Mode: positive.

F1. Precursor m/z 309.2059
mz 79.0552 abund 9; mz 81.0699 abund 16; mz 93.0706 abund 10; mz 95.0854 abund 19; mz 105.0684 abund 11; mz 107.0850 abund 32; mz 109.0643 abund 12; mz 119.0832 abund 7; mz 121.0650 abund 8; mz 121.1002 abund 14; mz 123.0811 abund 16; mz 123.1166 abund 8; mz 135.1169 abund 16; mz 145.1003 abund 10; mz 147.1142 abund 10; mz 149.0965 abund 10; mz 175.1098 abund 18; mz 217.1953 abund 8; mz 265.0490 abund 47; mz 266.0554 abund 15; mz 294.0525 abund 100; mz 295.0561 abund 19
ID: Tentative composition C18H29O4+. Much of the strong signal is not assigned to this ion. Retention 251 s.

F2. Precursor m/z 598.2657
mz 97.0652 abund 8 (C6H9O+); mz 123.0408 abund 10; mz 123.0791 abund 15; mz 137.0577 abund 7; mz 139.0734 abund 9; mz 148.0365 abund 11; mz 165.0516 abund 7; mz 179.1050 abund 8 (C11H15O2+); mz 181.0846 abund 11; mz 193.0825 abund 8; mz 195.1023 abund 14 (C14H13N+•); mz 209.0813 abund 10; mz 209.1174 abund 8 (C12H17O3+); mz 237.1090 abund 8; mz 253.1359 abund 7; mz 255.1245 abund 8; mz 265.1260 abund 8 (C11H21O7+); mz 283.1198 abund 8; mz 309.1348 abund 10 (C19H19NO3+•); mz 398.2412 abund 100 (C25H34O4+•); mz 399.2457 abund 19; mz 598.2663 abund 54 (C32H40NO10+ (precursor))
ID: [M+H]+ of C32H39NO10; a weak lead is Pyripyropene C, CCC(=O)OC1CC2C(C)(COC(C)=O)C(OC(C)=O)CCC2(C)C2C(O)c3c(cc(-c4cccnc4)oc3=O)OC12C or something close to it. Class: Steroids and steroid derivatives. A better scan would help confirm this. Retention 265 s.
Chance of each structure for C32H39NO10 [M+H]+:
0.13 Pyripyropene B, CCC(=O)OCC1(C)C(OC(C)=O)CCC2(C)C1CC(OC(C)=O)C1(C)Oc3cc(-c4cccnc4)oc(=O)c3C(O)C21
0.10 Pyripyropene D, CCC(=O)OC1CCC2(C)C(CC(OC(C)=O)C3(C)Oc4cc(-c5cccnc5)oc(=O)c4C(O)C23)C1(C)COC(C)=O
0.08 Pyripyropene C, CCC(=O)OC1CC2C(C)(COC(C)=O)C(OC(C)=O)CCC2(C)C2C(O)c3c(cc(-c4cccnc4)oc3=O)OC12C
0.69 something else

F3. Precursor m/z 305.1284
mz 91.0537 abund 32 (C7H7+); mz 107.0861 abund 6; mz 109.0645 abund 7 (C7H9O+ loss of C12H8N2O); mz 115.0734 abund 7; mz 117.0568 abund 11 (C8H7N+•); mz 118.0643 abund 14 (C8H8N+ loss of C11H9NO2); mz 123.0806 abund 7; mz 130.0648 abund 13 (C9H8N+ loss of C10H9NO2); mz 132.0797 abund 100 (C9H10N+ loss of C10H7NO2); mz 133.0849 abund 15; mz 137.0974 abund 8; mz 169.0866 abund 8; mz 171.0921 abund 11; mz 172.0919 abund 6; mz 181.0826 abund 7; mz 187.0847 abund 13 (C11H11N2O+ loss of C8H6O); mz 199.0874 abund 8; mz 220.1071 abund 12; mz 234.1296 abund 12; mz 268.3019 abund 6; mz 277.1318 abund 42 (C18H17N2O+ loss of CO); mz 303.3056 abund 18
ID: [M+H]+ of C19H16N2O2; a weak lead is 3,6-dibenzylidene-1-methylpiperazine-2,5-dione, Cn1c(=Cc2ccccc2)c(O)nc(=Cc2ccccc2)c1=O or something close to it. Retention 267 s.
Chance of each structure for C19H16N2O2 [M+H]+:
0.41 3,6-dibenzylidene-1-methylpiperazine-2,5-dione, Cn1c(=Cc2ccccc2)c(O)nc(=Cc2ccccc2)c1=O
0.59 something else

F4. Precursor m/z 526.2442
mz 97.0622 abund 3; mz 107.0861 abund 4 (C8H11+); mz 122.0594 abund 5 (C7H8NO+); mz 123.0403 abund 3; mz 123.0814 abund 3; mz 148.0388 abund 21 (C8H6NO2+); mz 181.0836 abund 3; mz 187.1477 abund 5 (C14H19+); mz 190.0509 abund 3; mz 202.0491 abund 22 (C11H8NO3+); mz 203.0537 abund 4; mz 205.1562 abund 4; mz 209.0768 abund 3; mz 267.1350 abund 9; mz 285.1495 abund 9 (C21H19N+•); mz 320.1264 abund 3 (C20H18NO3+); mz 388.1900 abund 4 (C25H26NO3+ loss of C4H10O5); mz 389.1972 abund 3 (C25H27NO3+•); mz 406.2023 abund 7; mz 448.2107 abund 5 (C27H30NO5+ loss of C2H6O3); mz 508.2366 abund 4; mz 526.2433 abund 100 (C29H36NO8+ (precursor))
ID: C29H36NO8+; most likely C29H35NO8 as [M+H]+. No structure assigned. Class: Steroids and steroid derivatives. Retention 270 s.
Chance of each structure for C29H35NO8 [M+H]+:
0.35 CC(=O)OCC1(C)C(OC(C)=O)CCC2(C)C3C(O)c4c(cc(-c5cccnc5)oc4=O)OC3(C)CCC12
0.07 CC1(COC(=O)C2CC2)C(O)CCC2(C)C1CC(O)C1(C)Oc3cc(-c4cccnc4)oc(=O)c3C(O)C21
0.58 something else

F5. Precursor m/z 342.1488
mz 81.0686 abund 6 (C6H9+); mz 91.0534 abund 8 (C7H7+); mz 97.0639 abund 7 (C6H9O+); mz 125.0586 abund 12 (C7H9O2+); mz 133.1012 abund 6 (C10H13+); mz 153.0541 abund 11; mz 156.0425 abund 8; mz 177.1263 abund 6; mz 204.0800 abund 9 (C15H10N+ loss of C8H10O2); mz 205.0865 abund 10 (C15H11N+•); mz 232.0759 abund 95 (C16H10NO+ loss of C7H10O); mz 233.0813 abund 40; mz 234.0894 abund 8 (C16H12NO+ loss of C7H8O); mz 250.0854 abund 100 (C16H12NO2+ loss of C7H8); mz 251.0924 abund 39 (C16H13NO2+•); mz 294.1310 abund 13; mz 322.1244 abund 37; mz 323.1226 abund 13; mz 324.1409 abund 29; mz 325.1408 abund 9; mz 340.1362 abund 35; mz 342.1464 abund 17 (C23H20NO2+ (precursor))
ID: C23H20NO2+; most likely C23H19NO2 as [M+H]+. No structure assigned. Retention 302 s.

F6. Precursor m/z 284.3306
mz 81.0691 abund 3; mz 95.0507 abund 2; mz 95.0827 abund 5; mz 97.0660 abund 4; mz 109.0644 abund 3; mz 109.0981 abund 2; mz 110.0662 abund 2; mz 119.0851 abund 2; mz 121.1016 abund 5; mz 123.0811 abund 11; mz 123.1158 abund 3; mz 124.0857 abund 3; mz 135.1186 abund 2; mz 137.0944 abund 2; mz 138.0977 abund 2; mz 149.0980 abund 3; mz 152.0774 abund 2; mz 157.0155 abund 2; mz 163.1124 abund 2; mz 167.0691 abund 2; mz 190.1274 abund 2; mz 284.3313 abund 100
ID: Low-mass fragments fit 81.0691 C6H9+. Retention 308 s.

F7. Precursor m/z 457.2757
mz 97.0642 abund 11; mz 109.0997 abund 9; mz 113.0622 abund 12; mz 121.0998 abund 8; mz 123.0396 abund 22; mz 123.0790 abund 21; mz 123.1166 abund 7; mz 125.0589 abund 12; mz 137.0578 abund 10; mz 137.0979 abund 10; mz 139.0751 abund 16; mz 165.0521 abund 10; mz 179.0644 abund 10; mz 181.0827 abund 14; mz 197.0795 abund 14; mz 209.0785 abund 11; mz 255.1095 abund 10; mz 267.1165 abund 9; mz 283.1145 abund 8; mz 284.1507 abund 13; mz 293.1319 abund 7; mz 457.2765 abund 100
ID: Low-mass fragments fit 123.1166 C9H15+, 121.0998 C9H13+. Retention 309 s.

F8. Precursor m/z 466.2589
mz 123.0418 abund 8; mz 124.0449 abund 9; mz 135.0817 abund 8; mz 135.1143 abund 20; mz 137.0966 abund 9; mz 148.0378 abund 20 (C8H6NO2+); mz 179.0722 abund 9; mz 179.1070 abund 15 (C11H15O2+); mz 181.0833 abund 8; mz 195.0971 abund 9; mz 202.0488 abund 100 (C11H8NO3+); mz 203.0535 abund 17; mz 223.0948 abund 14 (C12H15O4+); mz 235.0969 abund 10 (C13H15O4+); mz 235.1285 abund 9; mz 237.1089 abund 10; mz 251.1238 abund 9; mz 265.1062 abund 9 (C14H17O5+); mz 277.1380 abund 11; mz 278.1402 abund 8; mz 279.1190 abund 9; mz 466.2600 abund 91 (C28H36NO5+ (precursor))
ID: C28H36NO5+; most likely C28H35NO5 as [M+H]+. No structure assigned. A better scan would help confirm this. Retention 316 s.
Chance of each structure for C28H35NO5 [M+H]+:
0.39 Pyripyropene F, CCC(=O)OC1CCC2(C)C3Cc4c(cc(-c5cccnc5)oc4=O)OC3(C)CCC2C1(C)C
0.08 CCC1(C)C(OC(C)=O)CCC2(C)C3Cc4c(cc(-c5cccnc5)oc4=O)OC3(C)CCC12
0.53 something else

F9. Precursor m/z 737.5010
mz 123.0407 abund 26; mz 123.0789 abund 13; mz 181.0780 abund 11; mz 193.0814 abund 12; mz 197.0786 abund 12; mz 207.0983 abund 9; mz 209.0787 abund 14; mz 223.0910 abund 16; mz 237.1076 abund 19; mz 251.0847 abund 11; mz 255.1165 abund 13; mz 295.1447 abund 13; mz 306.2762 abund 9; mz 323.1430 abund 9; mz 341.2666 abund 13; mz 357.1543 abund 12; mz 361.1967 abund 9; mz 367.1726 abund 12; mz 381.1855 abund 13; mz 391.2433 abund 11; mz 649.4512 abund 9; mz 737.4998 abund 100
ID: No annotation. Retention 333 s.

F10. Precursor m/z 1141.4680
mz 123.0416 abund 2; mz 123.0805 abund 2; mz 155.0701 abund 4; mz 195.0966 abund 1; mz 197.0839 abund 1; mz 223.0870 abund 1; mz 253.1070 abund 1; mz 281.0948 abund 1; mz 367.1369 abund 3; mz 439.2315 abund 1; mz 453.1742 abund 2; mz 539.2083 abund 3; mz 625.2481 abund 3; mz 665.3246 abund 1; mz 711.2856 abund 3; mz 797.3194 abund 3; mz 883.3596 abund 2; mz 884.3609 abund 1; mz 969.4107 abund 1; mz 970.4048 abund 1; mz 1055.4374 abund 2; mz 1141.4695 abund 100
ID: Low-mass fragments fit 155.0701 C8H11O3+. Retention 339 s.

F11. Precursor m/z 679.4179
mz 123.0421 abund 11; mz 123.1156 abund 5 (C9H15+); mz 137.0572 abund 8; mz 139.0739 abund 6 (C8H11O2+); mz 165.0503 abund 5; mz 181.0857 abund 10; mz 193.0829 abund 7 (C9H14NaO3+); mz 197.0761 abund 7; mz 207.0974 abund 7 (C10H16NaO3+); mz 209.0800 abund 6; mz 223.0931 abund 5 (C10H16NaO4+); mz 237.1113 abund 6 (C13H17O4+); mz 255.1217 abund 5 (C13H19O5+); mz 323.1478 abund 7 (C17H23O6+); mz 329.1596 abund 7 (C16H25O7+); mz 339.1365 abund 6 (C24H19O2+); mz 363.1747 abund 5; mz 381.1852 abund 7 (C18H30NaO7+); mz 421.2602 abund 7; mz 677.4086 abund 6; mz 677.4827 abund 13; mz 679.4185 abund 100 (C39H60NaO8+ (precursor))
ID: Ion formula C39H60NaO8+; adduct and structure open. Class: Benzene and substituted derivatives. This ion alone may not settle the call. Retention 363 s.

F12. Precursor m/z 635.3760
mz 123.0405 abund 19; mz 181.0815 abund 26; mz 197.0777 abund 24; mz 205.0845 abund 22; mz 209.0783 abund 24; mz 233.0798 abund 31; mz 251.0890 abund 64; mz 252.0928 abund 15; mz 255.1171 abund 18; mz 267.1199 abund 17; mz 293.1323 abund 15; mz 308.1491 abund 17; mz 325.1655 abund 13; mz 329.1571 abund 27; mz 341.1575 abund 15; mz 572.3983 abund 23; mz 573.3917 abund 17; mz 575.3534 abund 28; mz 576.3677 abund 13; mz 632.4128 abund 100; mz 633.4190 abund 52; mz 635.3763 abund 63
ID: Neutral losses: C2H4O2 to 575.3534. Retention 391 s.

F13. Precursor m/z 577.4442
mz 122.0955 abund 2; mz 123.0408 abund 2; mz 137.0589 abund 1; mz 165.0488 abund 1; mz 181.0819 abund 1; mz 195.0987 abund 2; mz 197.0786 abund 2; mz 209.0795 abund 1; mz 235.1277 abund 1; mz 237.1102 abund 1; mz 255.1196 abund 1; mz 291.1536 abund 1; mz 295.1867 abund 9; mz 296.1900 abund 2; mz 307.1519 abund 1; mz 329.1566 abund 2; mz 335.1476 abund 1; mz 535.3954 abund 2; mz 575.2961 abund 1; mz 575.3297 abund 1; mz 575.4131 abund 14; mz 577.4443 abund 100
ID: Neutral losses: C3H6 to 535.3954. Low-mass fragments fit 122.0955 C8H12N+. Retention 466 s.

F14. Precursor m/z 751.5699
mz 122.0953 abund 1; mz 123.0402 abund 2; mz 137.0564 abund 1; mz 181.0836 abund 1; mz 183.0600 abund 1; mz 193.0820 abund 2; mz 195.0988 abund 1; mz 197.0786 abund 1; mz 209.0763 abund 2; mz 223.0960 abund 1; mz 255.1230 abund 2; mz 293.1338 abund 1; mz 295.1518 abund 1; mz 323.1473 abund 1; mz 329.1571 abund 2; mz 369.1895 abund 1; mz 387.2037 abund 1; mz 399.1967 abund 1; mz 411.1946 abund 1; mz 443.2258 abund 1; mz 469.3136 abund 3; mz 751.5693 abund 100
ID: Low-mass fragments fit 122.0953 C8H12N+. Retention 499 s.

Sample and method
Organism or sample type: Monocillium indicum
Instrument: impact HD
Preparation in this study: Fungi grown on Cheerios-based solid medium, extracted, and analysed by LC-MS/MS on a Bruker impact HD QTOF.
Material: fungal culture extract
Medium: Cheerios-based medium
Project: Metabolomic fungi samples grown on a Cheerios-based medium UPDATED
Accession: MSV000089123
